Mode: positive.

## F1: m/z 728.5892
57.070	54	C4H9+
59.050	12	C3H7O+
71.086	49	C5H11+
73.065	10	C4H9O+
85.101	36	C6H13+
89.060	100
117.091	10	C6H13O2+
131.107	15	C7H15O2+
177.112	9
257.247	21	C16H33O2+
Annotation: [M+NH4]+ of C38H78O11; a weak lead is CCCCCCCCCCCCCCCCCCOCCOCCOCCOCCOCCOCCOCCOCCOCCOCCO or something close to it. Confidence 0.67. Retention time: 548 s.
Ranked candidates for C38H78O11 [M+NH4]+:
  CCCCCCCCCCCCCCCCCCOCCOCCOCCOCCOCCOCCOCCOCCOCCOCCO (0.67)
  something else (0.33)

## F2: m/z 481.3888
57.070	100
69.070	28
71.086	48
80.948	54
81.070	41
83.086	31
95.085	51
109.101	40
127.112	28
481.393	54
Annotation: By mass alone: 127.112 C8H15O+, 109.101 C8H13+, 95.085 C7H11+, 83.086 C6H11+, 81.070 C6H9+, 71.086 C5H11+, 69.070 C5H9+, 57.070 C4H9+. Formula: undetermined. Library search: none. Retention time: 551 s.

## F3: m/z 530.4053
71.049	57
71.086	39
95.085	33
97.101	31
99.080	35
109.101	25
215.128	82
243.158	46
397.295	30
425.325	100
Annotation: Candidate ion formulas, none certain: C29H56NO7+ (score 0.85, explains 96%). If C29H56NO7+: peaks explained: 425.325 C25H45O5+, 397.295 C23H41O5+, 243.158 C13H23O4+, 215.128 C11H19O4+, 109.101 C8H13+, 99.080 C6H11O+, 97.101 C7H13+, 95.085 C7H11+, 71.086 C5H11+, 71.049 C4H7O+. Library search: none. Retention time: 553 s.

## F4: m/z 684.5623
57.070	99	C4H9+
59.050	28	C3H7O+
71.086	100	C5H11+
85.101	79	C6H13+
89.060	48
97.101	18	C7H13+
99.117	16	C7H15+
111.117	14	C8H15+
117.091	17	C6H13O2+
301.273	27	C18H37O3+
Annotation: Ion C36H78NO10+, likely [M+NH4]+ of C36H74O10; structure open. Confidence 0.96. Retention time: 553 s.
Ranked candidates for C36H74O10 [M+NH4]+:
  CCCCCCCCCCCCOCC(C)OCC(C)OCC(C)OCC(C)OCC(C)OCC(C)OCCOCCOCCO (0.23)
  CCCCCCCCCCCCCCCCCCOCCOCCOCCOCCOCCOCCOCCOCCOCCO (0.06)
  CCCCCCCCCCCCCCOCC(C)OCC(C)OCC(C)OCC(C)OCCOCCOCCOCCOCCO (0.04)
  something else (0.67)

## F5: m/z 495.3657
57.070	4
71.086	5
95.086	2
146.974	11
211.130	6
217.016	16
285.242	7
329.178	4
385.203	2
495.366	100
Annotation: By mass alone: 95.086 C7H11+, 71.086 C5H11+, 57.070 C4H9+. Formula: undetermined. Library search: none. Retention time: 551 s.

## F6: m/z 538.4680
57.070	100	C4H9+
59.050	74	C3H7O+
69.070	27	C5H9+
71.086	100	C5H11+
85.101	72	C6H13+
87.080	50	C5H11O+
97.101	20	C7H13+
99.117	19	C7H15+
103.075	55	C5H11O2+
271.263	53	C17H35O2+
Annotation: [M+NH4]+ of C29H60O7; a weak lead is CCCCCCCCCCCCCOCC(C)OCC(C)OCC(C)OCC(C)OCCOCCO or something close to it. Confidence 0.51. Retention time: 551 s.

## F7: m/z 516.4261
57.070	59	C4H9+
71.086	37	C5H11+
95.086	52	C7H11+
109.101	35	C8H13+
127.112	36	C8H15O+
201.148	100	C11H21O3+
229.180	82	C13H25O3+
257.211	35	C15H29O3+
327.253	37	C19H35O4+
481.389	85	C29H53O5+
Annotation: Ion C29H58NO6+, likely [M+NH4]+ of C29H54O6; structure open. Likely class: Glycerolipids. Confidence 0.99. Retention time: 551 s.

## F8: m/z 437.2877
57.070	17	C4H9+
71.049	31	C4H7O+
71.086	21	C5H11+
95.085	10	C7H11+
99.080	11	C6H11O+
237.110	9	C11H18NaO4+
299.221	11	C17H31O4+
327.253	33	C19H35O4+
349.235	19	C19H34NaO4+
437.287	100	C23H42NaO6+ precursor
Annotation: Best ion formula, uncertain: C23H42NaO6+. Retention time: 548 s.

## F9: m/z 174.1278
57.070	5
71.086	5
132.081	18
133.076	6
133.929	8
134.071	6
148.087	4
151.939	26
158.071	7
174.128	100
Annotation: Ion formula C12H16N+; adduct and structure open. Retention time: 553 s.

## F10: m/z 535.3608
69.070	6	C5H9+
71.049	6	C4H7O+
71.086	15	C5H11+
99.080	9	C6H11O+
243.160	6
293.208	37	C16H30NaO3+
313.845	4
419.277	9	C23H40NaO5+
447.308	18	C25H44NaO5+
535.358	100	C29H52NaO7+ precursor
Annotation: Best ion formula, uncertain: C29H52NaO7+. Confidence 0.58. Retention time: 552 s.

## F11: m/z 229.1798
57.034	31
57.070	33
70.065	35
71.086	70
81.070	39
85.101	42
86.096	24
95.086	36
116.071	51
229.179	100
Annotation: By mass alone: 95.086 C7H11+, 85.101 C6H13+, 81.070 C6H9+, 71.086 C5H11+, 57.070 C4H9+, 57.034 C3H5O+. Formula: undetermined. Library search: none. Retention time: 552 s.

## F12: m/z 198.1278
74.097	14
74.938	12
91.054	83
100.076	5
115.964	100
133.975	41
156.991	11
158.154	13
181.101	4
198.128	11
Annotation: Ion formula C14H16N+; adduct and structure open. Some main peaks are unassigned, so the spectrum may be mixed. Retention time: 550 s.

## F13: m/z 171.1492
57.070	30	C4H9+
59.991	8
72.045	56	C3H6NO+
72.937	9
83.086	18	C6H11+
89.071	88	C3H9N2O+
116.053	9
130.159	10
148.977	9
171.149	100	C9H19N2O+ precursor
Annotation: Tentatively 3-Cyclohexyl-1,1-dimethylurea, CN(C)C(=O)NC1CCCCC1 (C9H18N2O, [M+H]+). Confidence 0.57. Retention time: 549 s.
Ranked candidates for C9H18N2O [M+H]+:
  3-Cyclohexyl-1,1-dimethylurea, CN(C)C(=O)NC1CCCCC1 (0.57)
  something else (0.43)

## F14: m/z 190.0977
107.060	12	C6H7N2+
108.056	24	C5H6N3+
148.087	57	C8H10N3+
149.023	17
149.071	13	C8H9N2O+
149.082	48
150.066	11	C7H8N3O+
172.087	27	C10H10N3+
173.082	33
190.097	100	C10H12N3O+ precursor
Annotation: Ion C10H12N3O+, likely [M+H]+ of C10H11N3O; structure open. Confidence 0.76. Retention time: 549 s.
Ranked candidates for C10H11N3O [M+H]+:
  Cc1cc(C)n2c(=O)cc(C)nc2n1 (in silico) (0.10)
  something else (0.90)

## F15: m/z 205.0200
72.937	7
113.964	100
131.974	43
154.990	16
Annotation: Likely inorganic or metal-containing ion. Confidence 0.80. Retention time: 549 s.

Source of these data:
Source given for the study: food fermentation metagenome
Mass spectrometer: Q Exactive
Preparation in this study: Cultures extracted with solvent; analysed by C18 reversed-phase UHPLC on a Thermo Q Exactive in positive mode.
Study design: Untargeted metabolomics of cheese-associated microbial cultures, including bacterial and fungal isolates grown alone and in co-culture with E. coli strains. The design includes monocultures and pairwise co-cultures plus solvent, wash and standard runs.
Method: C18 RP-UHPLC positive, Q Exactive
Data set: cheese cultures - Jan 2018
Tags: cheese, bacteria, fungi, untargeted
MassIVE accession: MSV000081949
